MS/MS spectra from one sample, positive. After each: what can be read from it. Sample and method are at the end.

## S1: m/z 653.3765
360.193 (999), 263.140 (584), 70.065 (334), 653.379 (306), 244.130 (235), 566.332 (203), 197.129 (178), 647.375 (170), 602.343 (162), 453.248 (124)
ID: Low-mass fragments fit 70.065 C4H8N+. Commonly read as 70.065 (proline immonium), though other structures fit. Elutes at 444 s.

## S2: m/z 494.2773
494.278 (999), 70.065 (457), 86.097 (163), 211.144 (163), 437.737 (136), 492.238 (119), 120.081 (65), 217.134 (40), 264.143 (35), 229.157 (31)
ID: Low-mass fragments fit 86.097 C5H12N+, 70.065 C4H8N+. Commonly read as 86.097 (leucine or isoleucine immonium), 70.065 (proline immonium), though other structures fit. Elutes at 308 s.

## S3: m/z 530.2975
229.156 (999), 530.300 (758, C27H40N5O6+ precursor), 127.087 (440, C6H11N2O+), 155.082 (406, C7H11N2O2+), 70.065 (281, C4H8N+), 230.158 (155), 302.150 (131, C16H20N3O3+), 120.081 (124, C8H10N+), 376.224 (117), 284.140 (68)
ID: Likely formula C27H39N5O6 ([M+H]+, ion C27H40N5O6+). Class: Polypeptides. Elutes at 313 s.
Ranked candidates for C27H39N5O6 [M+H]+: CCC(C)C(NC(=O)C1CCCN1C(=O)C(Cc1ccccc1)NC(=O)C1CCCN1C(=O)CN)C(=O)O, p=0.49; CC(C)CC(NC(=O)C1CCCN1C(=O)C(Cc1ccccc1)NC(=O)C1CCCN1C(=O)CN)C(=O)O, p=0.21; not listed, p=0.30

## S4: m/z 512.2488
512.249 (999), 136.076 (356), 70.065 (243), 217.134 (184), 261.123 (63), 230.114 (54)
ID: Tentative formulas, best first: C20H45NNaO8P2+ (100% of fragment height). Low-mass fragments fit 136.076 C8H10NO+, 70.065 C4H8N+. Commonly read as 136.076 (tyrosine immonium), 70.065 (proline immonium), though other structures fit. Elutes at 347 s.

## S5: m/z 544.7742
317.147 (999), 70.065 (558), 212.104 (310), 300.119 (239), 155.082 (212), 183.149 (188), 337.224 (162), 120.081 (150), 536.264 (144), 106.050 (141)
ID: Low-mass fragments fit 120.081 C8H10N+, 106.050 C3H8NO3+, 70.065 C4H8N+. Commonly read as 120.081 (phenylalanine immonium), 70.065 (proline immonium), though other structures fit. Elutes at 337 s.

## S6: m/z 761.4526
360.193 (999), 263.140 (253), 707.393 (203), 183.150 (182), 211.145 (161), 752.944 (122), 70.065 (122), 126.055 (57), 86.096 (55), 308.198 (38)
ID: Low-mass fragments fit 126.055 C6H8NO2+, 86.096 C5H12N+, 70.065 C4H8N+. Elutes at 438 s.

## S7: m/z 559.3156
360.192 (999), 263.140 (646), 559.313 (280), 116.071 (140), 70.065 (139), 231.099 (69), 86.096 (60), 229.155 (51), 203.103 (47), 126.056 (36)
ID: Low-mass fragments fit 116.071 C5H10NO2+, 86.096 C5H12N+, 70.065 C4H8N+. Elutes at 357 s.

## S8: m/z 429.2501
429.251 (999, C23H33N4O4+ precursor), 298.178 (780, C17H22N4O+•), 158.084 (664, C10H10N2+•), 227.155 (618, C15H19N2+), 171.092 (472, C11H11N2+), 316.167 (315), 144.081 (275, C10H10N+), 86.096 (222, C5H12N+), 130.065 (134, C9H8N+), 199.088 (83)
ID: Likely formula C23H32N4O4 ([M+H]+, ion C23H33N4O4+). Elutes at 413 s.

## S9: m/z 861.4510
861.452 (999, C44H61N8O10+ precursor), 454.267 (506), 300.193 (253, C15H22N7+), 337.225 (250), 261.124 (193), 233.129 (175, C13H17N2O2+), 365.220 (168, C19H25N8+), 155.082 (131, C7H11N2O2+), 357.214 (118), 120.081 (104, C8H10N+)
ID: Tentative composition C44H61N8O10+. Elutes at 359 s.

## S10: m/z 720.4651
229.155 (999, C11H21N2O3+), 720.467 (769, C36H62N7O8+ precursor), 183.150 (298, C10H19N2O+), 169.097 (295, C8H13N2O2+), 211.145 (245, C11H19N2O2+), 70.065 (194, C4H8N+), 264.171 (180, C14H22N3O2+), 282.182 (154, C16H26O4+•), 379.235 (143), 141.103 (110, C7H13N2O+)
ID: Tentative composition C36H62N7O8+. Elutes at 406 s.

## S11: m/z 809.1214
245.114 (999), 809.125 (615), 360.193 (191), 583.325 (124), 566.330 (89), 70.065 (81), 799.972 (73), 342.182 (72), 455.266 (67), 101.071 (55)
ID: Low-mass fragments fit 101.071 C4H9N2O+, 70.065 C4H8N+. Elutes at 459 s.

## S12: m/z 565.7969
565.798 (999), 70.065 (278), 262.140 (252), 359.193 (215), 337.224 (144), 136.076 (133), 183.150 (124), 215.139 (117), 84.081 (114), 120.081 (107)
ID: Low-mass fragments fit 136.076 C8H10NO+, 120.081 C8H10N+, 84.081 C5H10N+, 70.065 C4H8N+. Commonly read as 136.076 (tyrosine immonium), 120.081 (phenylalanine immonium), 84.081 (lysine or pipecolate immonium), though other structures fit. Elutes at 327 s.

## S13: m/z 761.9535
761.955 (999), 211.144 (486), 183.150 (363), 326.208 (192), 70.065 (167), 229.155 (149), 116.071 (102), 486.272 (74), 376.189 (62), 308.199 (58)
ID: Low-mass fragments fit 116.071 C5H10NO2+, 70.065 C4H8N+. Commonly read as 70.065 (proline immonium), though other structures fit. Elutes at 409 s.

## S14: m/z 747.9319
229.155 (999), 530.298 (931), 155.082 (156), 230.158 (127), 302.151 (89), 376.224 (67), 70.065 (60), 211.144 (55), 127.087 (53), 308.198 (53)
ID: Low-mass fragments fit 155.082 C7H11N2O2+, 127.087 C6H11N2O+, 70.065 C4H8N+. Elutes at 313 s.

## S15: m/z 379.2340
110.071 (999, C5H8N3+), 264.171 (441, C16H24O3+•), 199.145 (296), 70.065 (139, C4H8N+), 236.176 (139, C13H22N3O+), 379.235 (94, C19H31N4O4+ precursor), 169.134 (74, C9H17N2O+), 197.129 (71, C10H17N2O2+)
ID: Likely formula C19H30N4O4 ([M+H]+, ion C19H31N4O4+). Class: Carboxylic acids and derivatives. Elutes at 355 s.
Ranked candidates for C19H30N4O4 [M+H]+: CCCCCCCC(=O)NC(Cc1cnc[nH]1)C(=O)N1CCCC1C(=O)O (in silico), p=0.19; not listed, p=0.81

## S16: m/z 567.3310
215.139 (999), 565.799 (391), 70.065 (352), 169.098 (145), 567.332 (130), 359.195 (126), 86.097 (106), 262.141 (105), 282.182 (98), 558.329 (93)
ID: Low-mass fragments fit 169.098 C8H13N2O2+, 86.097 C5H12N+, 70.065 C4H8N+. Commonly read as 70.065 (proline immonium), though other structures fit. Elutes at 330 s.

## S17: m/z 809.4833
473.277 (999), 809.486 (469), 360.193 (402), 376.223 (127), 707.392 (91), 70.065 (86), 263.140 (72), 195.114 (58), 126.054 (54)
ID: Low-mass fragments fit 126.054 C6H8NO2+, 70.065 C4H8N+. Elutes at 482 s.

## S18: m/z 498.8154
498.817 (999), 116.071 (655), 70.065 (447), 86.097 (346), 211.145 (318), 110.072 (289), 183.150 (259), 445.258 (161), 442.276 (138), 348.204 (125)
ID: Low-mass fragments fit 116.071 C5H10NO2+, 86.097 C5H12N+, 70.065 C4H8N+. Commonly read as 86.097 (leucine or isoleucine immonium), 70.065 (proline immonium), though other structures fit. Elutes at 404 s.

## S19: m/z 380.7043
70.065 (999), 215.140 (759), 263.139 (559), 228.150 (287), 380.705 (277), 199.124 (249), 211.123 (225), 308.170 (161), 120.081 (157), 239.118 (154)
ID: Low-mass fragments fit 120.081 C8H10N+, 70.065 C4H8N+. Commonly read as 120.081 (phenylalanine immonium), 70.065 (proline immonium), though other structures fit. Elutes at 298 s.

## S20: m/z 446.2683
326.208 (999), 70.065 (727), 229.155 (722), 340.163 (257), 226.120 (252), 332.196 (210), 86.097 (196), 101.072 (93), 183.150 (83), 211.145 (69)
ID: Low-mass fragments fit 86.097 C5H12N+, 70.065 C4H8N+. Commonly read as 86.097 (leucine or isoleucine immonium), 70.065 (proline immonium), though other structures fit. Elutes at 338 s.

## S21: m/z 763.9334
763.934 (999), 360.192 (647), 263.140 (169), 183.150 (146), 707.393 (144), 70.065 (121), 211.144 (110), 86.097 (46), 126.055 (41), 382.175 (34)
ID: Low-mass fragments fit 126.055 C6H8NO2+, 86.097 C5H12N+, 70.065 C4H8N+. Commonly read as 70.065 (proline immonium), though other structures fit. Elutes at 444 s.

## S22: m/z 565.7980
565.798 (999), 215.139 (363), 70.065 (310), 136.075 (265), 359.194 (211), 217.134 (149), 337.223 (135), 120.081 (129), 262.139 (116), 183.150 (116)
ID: Low-mass fragments fit 136.075 C8H10NO+, 120.081 C8H10N+, 70.065 C4H8N+. Commonly read as 136.075 (tyrosine immonium), 120.081 (phenylalanine immonium), 70.065 (proline immonium), though other structures fit. Elutes at 298 s.

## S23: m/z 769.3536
769.354 (999, C39H50N6NaO9+ precursor), 244.130 (187), 360.192 (118), 70.065 (96, C4H8N+), 230.114 (94), 672.304 (89), 263.140 (52, C17H20NaO+), 183.150 (40, C10H19N2O+), 217.134 (39, C13H17N2O+), 147.077 (38)
ID: Tentative composition C39H50N6NaO9+. This ion alone may not settle the call. Elutes at 417 s.

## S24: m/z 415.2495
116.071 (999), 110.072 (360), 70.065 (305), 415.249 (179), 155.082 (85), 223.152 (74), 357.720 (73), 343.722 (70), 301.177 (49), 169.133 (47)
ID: Low-mass fragments fit 116.071 C5H10NO2+, 110.072 C5H8N3+, 70.065 C4H8N+. Commonly read as 110.072 (histidine immonium), 70.065 (proline immonium), though other structures fit. Elutes at 332 s.

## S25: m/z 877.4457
877.448 (999, C44H61N8O11+ precursor), 470.262 (551), 337.224 (307), 365.220 (248, C19H25N8+), 316.188 (213, C15H22N7O+), 261.124 (200, C14H17N2O3+), 233.130 (168), 155.082 (122, C7H11N2O2+), 183.150 (114, C10H19N2O+), 373.209 (114)
ID: Likely formula C44H60N8O11 ([M+H]+, ion C44H61N8O11+). Elutes at 339 s.

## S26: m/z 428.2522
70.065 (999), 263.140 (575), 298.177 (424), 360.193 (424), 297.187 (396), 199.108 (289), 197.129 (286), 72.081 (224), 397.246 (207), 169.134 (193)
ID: Low-mass fragments fit 169.134 C9H17N2O+, 72.081 C4H10N+, 70.065 C4H8N+. Commonly read as 70.065 (proline immonium), though other structures fit. Elutes at 368 s.

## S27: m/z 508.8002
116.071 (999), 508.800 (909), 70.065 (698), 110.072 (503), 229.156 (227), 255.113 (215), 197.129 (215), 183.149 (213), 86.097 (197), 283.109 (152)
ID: Low-mass fragments fit 116.071 C5H10NO2+, 110.072 C5H8N3+, 70.065 C4H8N+. Commonly read as 110.072 (histidine immonium), 70.065 (proline immonium), though other structures fit. Elutes at 414 s.

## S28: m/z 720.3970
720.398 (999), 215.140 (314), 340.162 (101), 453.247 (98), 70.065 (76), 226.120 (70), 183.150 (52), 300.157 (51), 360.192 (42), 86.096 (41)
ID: Low-mass fragments fit 86.096 C5H12N+, 70.065 C4H8N+. Commonly read as 70.065 (proline immonium), though other structures fit. Elutes at 350 s.

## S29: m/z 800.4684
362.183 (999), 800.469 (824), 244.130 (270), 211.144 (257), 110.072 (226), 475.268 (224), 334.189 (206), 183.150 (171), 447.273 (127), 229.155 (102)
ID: Low-mass fragments fit 110.072 C5H8N3+. Commonly read as 110.072 (histidine immonium), though other structures fit. Elutes at 414 s.

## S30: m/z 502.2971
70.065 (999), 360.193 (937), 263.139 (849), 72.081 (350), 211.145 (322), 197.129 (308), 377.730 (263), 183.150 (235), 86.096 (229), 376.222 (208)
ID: Low-mass fragments fit 86.096 C5H12N+, 72.081 C4H10N+, 70.065 C4H8N+. Commonly read as 86.096 (leucine or isoleucine immonium), 70.065 (proline immonium), though other structures fit. Elutes at 444 s.

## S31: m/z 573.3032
229.155 (999), 70.065 (557, C4H8N+), 198.088 (227, C8H12N3O3+), 345.157 (207, C19H23NO5+•), 573.305 (179, C28H41N6O7+ precursor), 217.134 (145, C13H17N2O+), 155.082 (136, C7H11N2O2+), 317.162 (117), 230.159 (112), 127.087 (102, C6H11N2O+)
ID: Likely formula C28H40N6O7 ([M+H]+, ion C28H41N6O7+). Elutes at 386 s.

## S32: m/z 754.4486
360.193 (999, C20H22N7+), 754.451 (962, C39H60N7O8+ precursor), 197.129 (708, C10H17N2O2+), 263.139 (681, C14H19N2O3+), 296.198 (596, C17H28O4+•), 215.140 (339, C10H19N2O3+), 169.134 (263, C9H17N2O+), 653.363 (205), 70.065 (193, C4H8N+), 340.163 (119)
ID: Likely formula C39H59N7O8 ([M+H]+, ion C39H60N7O8+). Class: Polypeptides. Elutes at 364 s.
Ranked candidates for C39H59N7O8 [M+H]+: CC(C)C(N)C(=O)N1CCCC1C(=O)NC(C(=O)NC(C(=O)N1CCCC1C(=O)N1CCCC1C(=O)NC(Cc1ccccc1)C(=O)O)C(C)C)C(C)C (in silico), p=0.12; not listed, p=0.88

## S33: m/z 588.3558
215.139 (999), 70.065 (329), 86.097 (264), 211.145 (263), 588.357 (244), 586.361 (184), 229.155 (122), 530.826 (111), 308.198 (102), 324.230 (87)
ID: Low-mass fragments fit 86.097 C5H12N+, 70.065 C4H8N+. Commonly read as 86.097 (leucine or isoleucine immonium), 70.065 (proline immonium), though other structures fit. Elutes at 385 s.

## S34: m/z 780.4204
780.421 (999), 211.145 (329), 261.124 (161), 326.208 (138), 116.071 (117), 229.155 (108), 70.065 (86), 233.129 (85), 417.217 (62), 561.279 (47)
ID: Low-mass fragments fit 116.071 C5H10NO2+, 70.065 C4H8N+. Commonly read as 70.065 (proline immonium), though other structures fit. Elutes at 426 s.

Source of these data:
Species: Burkholderia cenocepacia
Mass spectrometer: impact II
Study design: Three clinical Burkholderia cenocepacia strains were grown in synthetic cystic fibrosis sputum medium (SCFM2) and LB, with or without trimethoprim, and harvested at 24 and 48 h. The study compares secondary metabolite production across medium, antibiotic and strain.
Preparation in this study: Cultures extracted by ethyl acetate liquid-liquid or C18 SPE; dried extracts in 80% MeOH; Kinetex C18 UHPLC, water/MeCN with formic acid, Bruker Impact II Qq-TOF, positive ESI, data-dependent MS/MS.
Sample metadata: medium: LB; time: 24 h; extract: C18 solid-phase extraction; dose: 30 uM; strain: K56-2
Title: Burkholderia trimethoprim SCFM2vsLB
MassIVE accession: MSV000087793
